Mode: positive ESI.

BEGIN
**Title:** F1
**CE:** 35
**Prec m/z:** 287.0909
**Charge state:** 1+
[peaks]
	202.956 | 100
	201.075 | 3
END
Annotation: Ion formula probably C16H15O5+. This scan alone may not settle the call. Some main peaks are unassigned, so the spectrum may be mixed. Retention 76.6 min.

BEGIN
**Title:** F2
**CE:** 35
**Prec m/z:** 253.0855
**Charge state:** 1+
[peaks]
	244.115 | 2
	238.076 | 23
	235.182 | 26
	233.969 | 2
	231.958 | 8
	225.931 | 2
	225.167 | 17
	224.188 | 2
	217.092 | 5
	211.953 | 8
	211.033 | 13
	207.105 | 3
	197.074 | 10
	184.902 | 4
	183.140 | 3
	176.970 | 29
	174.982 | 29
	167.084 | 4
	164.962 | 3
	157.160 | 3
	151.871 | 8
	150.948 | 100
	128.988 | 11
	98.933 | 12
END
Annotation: Ion formula probably C16H13O3+. This scan alone may not settle the call. Some main peaks are unassigned, so the spectrum may be mixed. Retention 76.7 min.

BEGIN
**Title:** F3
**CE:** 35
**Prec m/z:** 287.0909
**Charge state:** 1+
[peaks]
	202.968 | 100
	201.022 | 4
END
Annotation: Ion formula probably C16H15O5+. This scan alone may not settle the call. Some main peaks are unassigned, so the spectrum may be mixed. Retention 76.6 min.

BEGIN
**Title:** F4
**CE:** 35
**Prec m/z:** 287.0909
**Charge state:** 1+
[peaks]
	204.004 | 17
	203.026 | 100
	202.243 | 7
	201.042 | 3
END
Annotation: Ion formula probably C16H15O5+. This scan alone may not settle the call. Some main peaks are unassigned, so the spectrum may be mixed. Retention 76.5 min.

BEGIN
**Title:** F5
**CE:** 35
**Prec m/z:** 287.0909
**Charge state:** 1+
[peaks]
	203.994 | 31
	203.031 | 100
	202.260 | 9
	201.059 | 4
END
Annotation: Ion formula probably C16H15O5+. This scan alone may not settle the call. Some main peaks are unassigned, so the spectrum may be mixed. Retention 76.6 min.

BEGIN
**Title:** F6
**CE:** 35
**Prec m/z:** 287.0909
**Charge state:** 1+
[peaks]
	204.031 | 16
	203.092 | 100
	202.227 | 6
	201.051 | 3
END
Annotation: Ion formula probably C16H15O5+. This scan alone may not settle the call. Some main peaks are unassigned, so the spectrum may be mixed. Retention 76.6 min.

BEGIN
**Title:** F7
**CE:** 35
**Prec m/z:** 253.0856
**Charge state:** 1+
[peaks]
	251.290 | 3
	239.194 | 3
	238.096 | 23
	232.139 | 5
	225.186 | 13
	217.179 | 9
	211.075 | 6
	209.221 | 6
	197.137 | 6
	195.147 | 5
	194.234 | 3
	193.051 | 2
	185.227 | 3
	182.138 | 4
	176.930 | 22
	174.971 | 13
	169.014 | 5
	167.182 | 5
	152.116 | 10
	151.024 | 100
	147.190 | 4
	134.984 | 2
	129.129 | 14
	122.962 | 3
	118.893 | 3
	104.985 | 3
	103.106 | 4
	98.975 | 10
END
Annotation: Ion formula probably C16H13O3+. This scan alone may not settle the call. Some main peaks are unassigned, so the spectrum may be mixed. Retention 76.6 min.

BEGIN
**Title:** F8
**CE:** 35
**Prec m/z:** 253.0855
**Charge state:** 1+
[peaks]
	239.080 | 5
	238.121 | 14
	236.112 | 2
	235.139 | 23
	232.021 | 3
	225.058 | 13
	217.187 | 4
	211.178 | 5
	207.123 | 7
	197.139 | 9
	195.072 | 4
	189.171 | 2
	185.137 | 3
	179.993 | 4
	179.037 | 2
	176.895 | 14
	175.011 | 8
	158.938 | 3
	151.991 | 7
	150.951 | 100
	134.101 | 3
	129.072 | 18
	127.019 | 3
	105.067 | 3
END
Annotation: Ion formula probably C16H13O3+. This scan alone may not settle the call. Some main peaks are unassigned, so the spectrum may be mixed. Retention 76.6 min.

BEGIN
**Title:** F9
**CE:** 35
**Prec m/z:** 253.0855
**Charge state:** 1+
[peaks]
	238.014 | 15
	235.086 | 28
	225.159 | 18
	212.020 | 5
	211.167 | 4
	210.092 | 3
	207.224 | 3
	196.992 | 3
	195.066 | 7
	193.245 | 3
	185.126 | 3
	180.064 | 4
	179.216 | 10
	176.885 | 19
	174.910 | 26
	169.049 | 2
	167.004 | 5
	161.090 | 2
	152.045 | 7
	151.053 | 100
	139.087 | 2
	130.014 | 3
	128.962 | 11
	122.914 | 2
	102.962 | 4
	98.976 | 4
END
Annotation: Ion formula probably C16H13O3+. This scan alone may not settle the call. Some main peaks are unassigned, so the spectrum may be mixed. Retention 76.7 min.

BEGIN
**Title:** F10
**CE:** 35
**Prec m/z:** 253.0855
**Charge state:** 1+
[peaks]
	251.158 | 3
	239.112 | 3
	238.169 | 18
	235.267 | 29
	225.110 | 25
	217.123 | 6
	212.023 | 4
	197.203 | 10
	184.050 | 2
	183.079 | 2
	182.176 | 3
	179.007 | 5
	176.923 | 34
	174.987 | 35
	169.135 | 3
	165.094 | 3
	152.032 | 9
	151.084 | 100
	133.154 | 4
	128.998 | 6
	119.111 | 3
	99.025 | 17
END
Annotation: Ion formula probably C16H13O3+. This scan alone may not settle the call. Some main peaks are unassigned, so the spectrum may be mixed. Retention 76.8 min.

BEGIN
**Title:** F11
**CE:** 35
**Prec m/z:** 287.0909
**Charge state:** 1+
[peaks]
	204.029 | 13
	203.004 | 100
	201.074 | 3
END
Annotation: Ion formula probably C16H15O5+. This scan alone may not settle the call. Some main peaks are unassigned, so the spectrum may be mixed. Retention 76.6 min.

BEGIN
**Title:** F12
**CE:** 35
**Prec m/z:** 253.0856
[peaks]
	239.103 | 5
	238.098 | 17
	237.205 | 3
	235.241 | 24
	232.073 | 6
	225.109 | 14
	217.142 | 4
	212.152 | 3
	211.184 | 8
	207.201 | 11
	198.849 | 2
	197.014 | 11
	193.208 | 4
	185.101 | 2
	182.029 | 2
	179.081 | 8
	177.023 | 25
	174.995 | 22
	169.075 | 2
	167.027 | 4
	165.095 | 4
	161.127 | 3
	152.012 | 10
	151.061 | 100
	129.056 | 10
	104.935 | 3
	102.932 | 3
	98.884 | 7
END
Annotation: Ion formula probably C16H13O3+. This scan alone may not settle the call. Some main peaks are unassigned, so the spectrum may be mixed. Retention 76.7 min.

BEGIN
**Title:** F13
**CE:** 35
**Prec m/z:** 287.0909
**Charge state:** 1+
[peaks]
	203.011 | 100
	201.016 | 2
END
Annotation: Ion formula probably C16H15O5+. This scan alone may not settle the call. Retention 76.6 min.

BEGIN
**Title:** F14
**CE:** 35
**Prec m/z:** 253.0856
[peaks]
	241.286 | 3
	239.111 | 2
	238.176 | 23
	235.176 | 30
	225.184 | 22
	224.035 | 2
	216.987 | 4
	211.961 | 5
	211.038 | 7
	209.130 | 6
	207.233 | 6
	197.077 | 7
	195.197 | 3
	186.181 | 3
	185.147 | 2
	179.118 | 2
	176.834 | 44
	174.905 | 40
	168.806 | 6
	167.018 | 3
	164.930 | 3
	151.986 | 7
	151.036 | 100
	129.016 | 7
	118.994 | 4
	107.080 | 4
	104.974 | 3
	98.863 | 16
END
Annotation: Ion formula probably C16H13O3+. This scan alone may not settle the call. Some main peaks are unassigned, so the spectrum may be mixed. Retention 76.8 min.

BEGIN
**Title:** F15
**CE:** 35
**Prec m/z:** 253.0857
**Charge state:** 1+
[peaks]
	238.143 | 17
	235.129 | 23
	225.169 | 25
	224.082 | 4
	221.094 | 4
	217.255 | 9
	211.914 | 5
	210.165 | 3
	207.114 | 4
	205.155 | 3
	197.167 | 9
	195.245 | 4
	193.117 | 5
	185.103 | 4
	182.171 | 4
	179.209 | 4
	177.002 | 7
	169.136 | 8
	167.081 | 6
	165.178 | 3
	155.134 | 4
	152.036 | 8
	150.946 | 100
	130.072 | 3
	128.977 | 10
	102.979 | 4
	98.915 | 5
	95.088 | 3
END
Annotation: Ion formula probably C16H13O3+. This scan alone may not settle the call. Some main peaks are unassigned, so the spectrum may be mixed. Retention 76.6 min.

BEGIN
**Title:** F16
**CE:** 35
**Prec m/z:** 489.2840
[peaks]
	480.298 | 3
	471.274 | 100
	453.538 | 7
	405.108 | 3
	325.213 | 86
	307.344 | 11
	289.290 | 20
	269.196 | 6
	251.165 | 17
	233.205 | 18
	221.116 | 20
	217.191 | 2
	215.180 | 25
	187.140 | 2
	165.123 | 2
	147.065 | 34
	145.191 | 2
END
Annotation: Losses from the precursor: H2O to 471.274. Formula candidates: C22H42N4O6P+, score 0.40. Retention 76.7 min.

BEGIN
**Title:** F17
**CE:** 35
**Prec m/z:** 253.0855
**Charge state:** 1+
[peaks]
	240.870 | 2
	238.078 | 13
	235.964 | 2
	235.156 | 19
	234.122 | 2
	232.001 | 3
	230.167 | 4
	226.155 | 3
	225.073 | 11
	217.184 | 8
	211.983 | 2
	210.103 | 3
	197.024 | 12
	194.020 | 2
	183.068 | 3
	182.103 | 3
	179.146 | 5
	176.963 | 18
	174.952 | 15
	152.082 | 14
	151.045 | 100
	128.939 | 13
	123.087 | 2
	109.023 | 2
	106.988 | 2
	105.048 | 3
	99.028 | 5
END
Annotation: Ion formula probably C16H13O3+. This scan alone may not settle the call. Some main peaks are unassigned, so the spectrum may be mixed. Retention 76.6 min.

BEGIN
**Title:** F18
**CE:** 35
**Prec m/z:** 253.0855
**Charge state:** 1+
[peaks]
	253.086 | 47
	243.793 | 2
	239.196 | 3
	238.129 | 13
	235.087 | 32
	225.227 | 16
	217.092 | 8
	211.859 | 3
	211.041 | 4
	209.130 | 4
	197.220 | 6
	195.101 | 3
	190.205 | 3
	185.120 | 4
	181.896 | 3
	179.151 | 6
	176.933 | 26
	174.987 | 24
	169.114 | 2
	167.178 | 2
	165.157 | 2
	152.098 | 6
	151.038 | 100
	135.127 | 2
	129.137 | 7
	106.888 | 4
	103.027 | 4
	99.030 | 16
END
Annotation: Ion formula probably C16H13O3+. Retention 76.7 min.

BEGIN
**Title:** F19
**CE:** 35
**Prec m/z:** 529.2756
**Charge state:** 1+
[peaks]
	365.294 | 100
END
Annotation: Formula candidates: C25H41N2O10+, score 0.20. Retention 76.8 min.

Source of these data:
Listed for the study as a whole: Petroselinum crispum, blank sample
MS platform: LTQ-FT (Thermo Fisher Scientific)
Sample: cultivar: Paramount; treatment: cultivation shelf grown; organism: Petroselinum crispum
Project: LC-MS analysis of parsley
Repository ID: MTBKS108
